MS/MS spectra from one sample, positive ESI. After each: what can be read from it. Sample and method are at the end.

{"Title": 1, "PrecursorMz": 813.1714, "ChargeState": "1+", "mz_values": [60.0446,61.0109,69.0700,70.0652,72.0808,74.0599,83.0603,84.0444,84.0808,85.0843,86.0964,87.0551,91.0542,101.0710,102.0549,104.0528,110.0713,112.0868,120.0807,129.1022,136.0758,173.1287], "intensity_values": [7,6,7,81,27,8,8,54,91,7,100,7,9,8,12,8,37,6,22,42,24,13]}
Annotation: By mass alone: 173.1287 C8H17N2O2+, 136.0758 C8H10NO+, 129.1022 C6H13N2O+, 120.0807 C8H10N+, 112.0868 C5H10N3+, 110.0713 C5H8N3+, 102.0549 C4H8NO2+, 101.0710 C4H9N2O+, 91.0542 C7H7+, 87.0551 C3H7N2O+, 86.0964 C5H12N+, 84.0808 C5H10N+, 84.0444 C4H6NO+, 83.0603 C4H7N2+, 74.0599 C3H8NO+, 72.0808 C4H10N+, 70.0652 C4H8N+, 69.0700 C5H9+, 60.0446 C2H6NO+. Retention time: 362 s.

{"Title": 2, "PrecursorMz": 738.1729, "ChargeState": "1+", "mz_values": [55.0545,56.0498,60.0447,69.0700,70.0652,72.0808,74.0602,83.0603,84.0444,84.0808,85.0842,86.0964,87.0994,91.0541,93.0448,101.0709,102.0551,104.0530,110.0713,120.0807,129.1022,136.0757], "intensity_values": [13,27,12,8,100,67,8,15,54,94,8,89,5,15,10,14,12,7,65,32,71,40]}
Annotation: By mass alone: 136.0757 C8H10NO+, 129.1022 C6H13N2O+, 120.0807 C8H10N+, 110.0713 C5H8N3+, 102.0551 C4H8NO2+, 101.0709 C4H9N2O+, 93.0448 C5H5N2+, 91.0541 C7H7+, 86.0964 C5H12N+, 84.0808 C5H10N+, 84.0444 C4H6NO+, 83.0603 C4H7N2+, 74.0602 C3H8NO+, 72.0808 C4H10N+, 70.0652 C4H8N+, 69.0700 C5H9+, 60.0447 C2H6NO+, 56.0498 C3H6N+, 55.0545 C4H7+. Retention time: 362 s.

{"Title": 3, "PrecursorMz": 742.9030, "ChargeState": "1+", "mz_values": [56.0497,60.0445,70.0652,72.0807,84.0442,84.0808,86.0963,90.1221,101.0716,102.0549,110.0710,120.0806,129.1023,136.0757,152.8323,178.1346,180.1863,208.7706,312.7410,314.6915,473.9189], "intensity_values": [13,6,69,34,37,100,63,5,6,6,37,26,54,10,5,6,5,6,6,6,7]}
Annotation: By mass alone: 136.0757 C8H10NO+, 129.1023 C6H13N2O+, 120.0806 C8H10N+, 110.0710 C5H8N3+, 102.0549 C4H8NO2+, 86.0963 C5H12N+, 84.0808 C5H10N+, 84.0442 C4H6NO+, 72.0807 C4H10N+, 70.0652 C4H8N+, 60.0445 C2H6NO+, 56.0497 C3H6N+. Retention time: 375 s.

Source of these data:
Organism or sample type: Mus musculus
MS platform: Q Exactive
Material: small intestine tissue
Treatment: uninfected control
Method: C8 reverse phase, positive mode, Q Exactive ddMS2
Setting: ileum
Health: healthy
Time: 12 days post infection
Distance from anus: 10 cm
Title: Mice GIMap Small-Intestine Positive
Repository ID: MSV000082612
